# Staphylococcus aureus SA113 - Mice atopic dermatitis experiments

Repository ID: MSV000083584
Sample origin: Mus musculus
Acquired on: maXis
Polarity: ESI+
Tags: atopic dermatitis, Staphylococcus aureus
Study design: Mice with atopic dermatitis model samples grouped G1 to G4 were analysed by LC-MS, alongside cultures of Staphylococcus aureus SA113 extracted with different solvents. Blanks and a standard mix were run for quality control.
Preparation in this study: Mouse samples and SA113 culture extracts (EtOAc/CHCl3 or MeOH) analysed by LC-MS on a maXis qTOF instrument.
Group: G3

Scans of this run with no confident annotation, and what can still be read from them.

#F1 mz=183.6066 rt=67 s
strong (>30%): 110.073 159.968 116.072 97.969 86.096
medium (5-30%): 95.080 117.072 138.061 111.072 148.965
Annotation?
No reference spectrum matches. Formula: undetermined.

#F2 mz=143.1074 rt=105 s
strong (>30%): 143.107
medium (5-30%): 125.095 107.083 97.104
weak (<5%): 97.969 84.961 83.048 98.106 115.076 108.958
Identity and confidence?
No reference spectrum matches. Formula: undetermined. Mass differences fit C2H4 to 115.076, CH2O2 to 97.104.

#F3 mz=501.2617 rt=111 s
strong (>30%): 501.265 [C21H37N6O8+ (precursor)] 203.099 317.147 [C12H21N4O6+] 299.174
medium (5-30%): 185.127 318.161 [C8H24N5O8+] 283.097 241.075 204.106 300.147 [C14H22NO6+]
Best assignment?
Best ion formula, uncertain: C21H37N6O8+. The call may need more than this one scan.

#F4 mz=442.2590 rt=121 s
strong (>30%): 230.114 [C9H16N3O4+] 244.127
medium (5-30%): 442.262 [C20H36N5O6+ (precursor)] 231.111 245.128 185.164 [C10H21N2O+]
weak (<5%): 173.129 [C8H17N2O2+] 213.088 298.181 147.071
Identity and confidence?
Best ion formula, uncertain: C20H36N5O6+.

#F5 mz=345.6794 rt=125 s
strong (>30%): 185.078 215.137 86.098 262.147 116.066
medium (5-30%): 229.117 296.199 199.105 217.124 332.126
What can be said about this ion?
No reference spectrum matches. Formula: undetermined. Low-mass fragments fit 86.098 C5H12N+. Often a marker: 86.098 (leucine or isoleucine immonium); isomers are possible.

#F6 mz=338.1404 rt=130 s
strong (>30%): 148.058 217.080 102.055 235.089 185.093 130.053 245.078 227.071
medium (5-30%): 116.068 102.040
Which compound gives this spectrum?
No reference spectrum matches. Formula: undetermined. Low-mass fragments fit 102.055 C4H8NO2+.

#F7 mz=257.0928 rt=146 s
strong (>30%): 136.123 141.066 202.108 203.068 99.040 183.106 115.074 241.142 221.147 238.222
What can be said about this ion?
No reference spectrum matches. Formula: undetermined.

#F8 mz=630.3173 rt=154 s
strong (>30%): 630.324 [C30H44N7O8+ (precursor)] 244.129 385.243
medium (5-30%): 215.141 [C10H19N2O3+] 386.240 245.135 627.370 628.367 628.273 328.221
What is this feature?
Best ion formula, uncertain: C30H44N7O8+. The call may need more than this one scan.
Structure candidates for C30H43N7O8 [M+H]+, most likely first: NCCCCC(NC(=O)C1CCC(=O)N1)C(=O)NC(Cc1ccccc1)C(=O)N1CCCC1C(=O)NC(CCC(N)=O)C(=O)O (in silico), p=0.11; other, p=0.89

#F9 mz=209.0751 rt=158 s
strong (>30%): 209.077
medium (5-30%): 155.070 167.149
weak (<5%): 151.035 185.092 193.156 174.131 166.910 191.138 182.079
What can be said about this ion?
Best ion formula, uncertain: C9H14NaO4+. This ion alone may not settle the call.

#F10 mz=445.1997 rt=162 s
strong (>30%): 265.143 [C15H21O4+]
medium (5-30%): 247.132 [C15H19O3+] 266.146 193.083
weak (<5%): 283.152 267.154 175.071 187.112 189.091 248.138
Annotation?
[M+H]+ of C21H32O10; a weak lead is dihydrophaseic acid 4-O-glucoside, CC(C=CC1(O)C2(C)COC1(C)CC(OC1OC(CO)C(O)C(O)C1O)C2)=CC(=O)O or something close to it.
Structure candidates for C21H32O10 [M+H]+, most likely first: dihydrophaseic acid 4-O-glucoside, CC(C=CC1(O)C2(C)COC1(C)CC(OC1OC(CO)C(O)C(O)C1O)C2)=CC(=O)O, p=0.70; CC1C2(OC3OC(CO)C(O)C(O)C3O)CC34CC(=O)OC3(CC(O)C4C)C1(C)CO2, p=0.09; other, p=0.21

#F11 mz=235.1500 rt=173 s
strong (>30%): 217.143 [C11H21O4+] 217.106 143.107 [C8H15O2+] 97.101 [C7H13+] 125.097 [C8H13O+] 173.078
medium (5-30%): 218.151 218.115 144.113 107.086 [C8H11+]
Which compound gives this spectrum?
Tentatively the lipid MG 8:0;O (C11H22O5, [M+H]+).

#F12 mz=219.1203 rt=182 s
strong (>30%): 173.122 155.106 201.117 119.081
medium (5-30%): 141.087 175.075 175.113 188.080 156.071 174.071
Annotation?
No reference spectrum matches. Formula: undetermined. Mass differences fit CH5N to 188.080, CH2O2 + H2O to 155.106.

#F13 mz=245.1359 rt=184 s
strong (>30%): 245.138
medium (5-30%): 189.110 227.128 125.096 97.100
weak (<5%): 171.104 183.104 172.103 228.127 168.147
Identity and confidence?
The ion is C12H21O5+. This scan alone may not settle the call.

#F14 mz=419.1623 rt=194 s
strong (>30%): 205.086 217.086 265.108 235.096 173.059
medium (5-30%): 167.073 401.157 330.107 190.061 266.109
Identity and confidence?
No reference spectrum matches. Tentative formulas, best first: C17H27N2O10+, score 0.14. Mass differences fit H2O to 401.157.

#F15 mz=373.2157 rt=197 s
strong (>30%): 211.169 [C13H23O2+]
medium (5-30%): 193.158 [C13H21O+] 109.101 [C8H13+] 175.147 [C13H19+] 135.116 [C10H15+] 212.172
weak (<5%): 194.158 119.086 [C9H11+] 176.154 95.085
What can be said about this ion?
[M+H]+ of C19H32O7; a weak lead is CC1=C(CCC(C)OC2OC(CO)C(O)C(O)C2O)C(C)(C)CC(=O)C1 or something close to it.
Structure candidates for C19H32O7 [M+H]+, most likely first: CC1=C(CCC(C)OC2OC(CO)C(O)C(O)C2O)C(C)(C)CC(=O)C1, p=0.54; other, p=0.46

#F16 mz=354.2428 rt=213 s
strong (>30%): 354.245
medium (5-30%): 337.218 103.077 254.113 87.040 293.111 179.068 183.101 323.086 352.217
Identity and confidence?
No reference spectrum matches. Formula: undetermined. Mass differences fit NH3 to 337.218.

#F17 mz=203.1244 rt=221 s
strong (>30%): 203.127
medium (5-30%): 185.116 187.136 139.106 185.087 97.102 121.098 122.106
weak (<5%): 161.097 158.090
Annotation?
Best ion formula, uncertain: C10H19O4+. This ion alone may not settle the call.

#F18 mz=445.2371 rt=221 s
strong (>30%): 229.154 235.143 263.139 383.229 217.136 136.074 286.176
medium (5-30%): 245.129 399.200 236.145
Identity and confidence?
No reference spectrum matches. Formula: undetermined. Mass differences fit C2H6O to 399.200.

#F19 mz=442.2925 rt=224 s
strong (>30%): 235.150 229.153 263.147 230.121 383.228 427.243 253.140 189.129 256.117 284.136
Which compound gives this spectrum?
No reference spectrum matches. Formula: undetermined.

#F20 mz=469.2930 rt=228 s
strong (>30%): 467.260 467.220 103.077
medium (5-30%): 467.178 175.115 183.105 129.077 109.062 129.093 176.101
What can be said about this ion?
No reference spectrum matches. Formula: undetermined. Low-mass fragments fit 129.093 C7H13O2+.

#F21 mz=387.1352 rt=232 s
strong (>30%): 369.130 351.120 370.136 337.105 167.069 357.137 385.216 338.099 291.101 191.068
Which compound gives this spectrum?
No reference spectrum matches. Tentative formulas, best first: C20H23N2O4S+, score 0.34. Mass differences fit H2O to 369.130, 2 H2O to 351.120.

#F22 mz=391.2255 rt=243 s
strong (>30%): 373.224 245.135 [C13H19F2O2+] 203.129 [C10H19O4+] 217.142 231.121 355.211 [C20H29F2O3+]
medium (5-30%): 374.221 246.149 127.075 [C7H11O2+] 175.105
What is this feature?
Best ion formula, uncertain: C20H33F2O5+.

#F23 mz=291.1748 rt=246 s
strong (>30%): 273.170 [C14H25O5+] 217.143 [C11H21O4+]
medium (5-30%): 274.173 227.127 [C12H19O4+] 245.139 [C12H21O5+] 125.095 [C8H13O+] 189.109 97.099 153.091 [C9H13O2+] 199.129
Annotation?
Likely formula C14H26O6 ([M+H]+, ion C14H27O6+). This scan alone may not settle the call.
Structure candidates for C14H26O6 [M+H]+, most likely first: 9-O-(2,3-dihydroxypropyl) 1-O-ethyl nonanedioate, CCOC(=O)CCCCCCCC(=O)OCC(O)CO (in silico), p=0.10; other, p=0.90

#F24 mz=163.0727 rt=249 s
strong (>30%): 105.032 [C5H6NaO+] 163.073 [C8H12NaO2+ (precursor)]
medium (5-30%): 144.181 106.032
weak (<5%): 107.940
Identity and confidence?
Best ion formula, uncertain: C8H12NaO2+.

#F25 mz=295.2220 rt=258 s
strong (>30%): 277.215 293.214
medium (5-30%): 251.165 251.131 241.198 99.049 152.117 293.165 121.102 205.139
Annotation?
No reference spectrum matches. Formula: undetermined. Mass differences fit H2O to 277.215. Low-mass fragments fit 121.102 C9H13+.

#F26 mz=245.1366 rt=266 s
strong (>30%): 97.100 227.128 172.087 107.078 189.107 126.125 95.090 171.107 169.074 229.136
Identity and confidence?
The ion is C12H21O5+. May be an in-source fragment.

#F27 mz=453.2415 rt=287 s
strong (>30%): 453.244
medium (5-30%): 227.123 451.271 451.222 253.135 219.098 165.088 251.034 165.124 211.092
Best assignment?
Possibly a dimer of the ion at 227.123. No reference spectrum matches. Formula: undetermined.

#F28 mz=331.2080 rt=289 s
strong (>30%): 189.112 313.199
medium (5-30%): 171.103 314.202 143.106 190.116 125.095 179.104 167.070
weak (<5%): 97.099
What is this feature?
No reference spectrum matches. Tentative formulas, best first: C17H31O6+, score 0.91. Top candidate: [M+H]+ of C17H30O6. Under C17H31O6+: assigned ions: 313.199 C17H29O5+, 189.112 C9H17O4+, 171.103 C9H15O3+, 167.070 C9H11O3+, 143.106 C8H15O2+, 125.095 C8H13O+. Mass differences fit H2O to 313.199.

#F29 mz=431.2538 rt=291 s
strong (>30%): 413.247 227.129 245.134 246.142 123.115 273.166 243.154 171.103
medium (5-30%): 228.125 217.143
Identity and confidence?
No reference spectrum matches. Formula: undetermined. Mass differences fit H2O to 413.247.

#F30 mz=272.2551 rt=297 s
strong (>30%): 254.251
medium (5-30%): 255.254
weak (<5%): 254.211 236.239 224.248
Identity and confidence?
Best ion formula, uncertain: C16H34NO2+. This scan alone may not settle the call. Some main peaks are unassigned, so the spectrum may be mixed.

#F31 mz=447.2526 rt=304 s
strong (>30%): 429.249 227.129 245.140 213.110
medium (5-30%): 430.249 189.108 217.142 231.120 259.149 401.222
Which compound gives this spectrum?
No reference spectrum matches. Formula: undetermined. Mass differences fit H2O to 429.249.

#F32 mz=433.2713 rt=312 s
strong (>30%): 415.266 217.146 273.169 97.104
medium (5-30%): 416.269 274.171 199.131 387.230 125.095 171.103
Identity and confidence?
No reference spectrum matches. Formula: undetermined. Mass differences fit H2O to 415.266, C2H6O to 387.230.

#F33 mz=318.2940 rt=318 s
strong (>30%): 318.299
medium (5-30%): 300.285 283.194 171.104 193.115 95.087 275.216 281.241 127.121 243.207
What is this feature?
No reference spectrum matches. Formula: undetermined. Mass differences fit H2O to 300.285. Low-mass fragments fit 95.087 C7H11+.

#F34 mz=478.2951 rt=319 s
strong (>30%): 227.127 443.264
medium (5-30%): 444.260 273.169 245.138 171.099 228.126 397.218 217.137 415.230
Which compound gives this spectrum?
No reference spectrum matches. Formula: undetermined. Mass differences fit H2O + NH3 to 443.264.
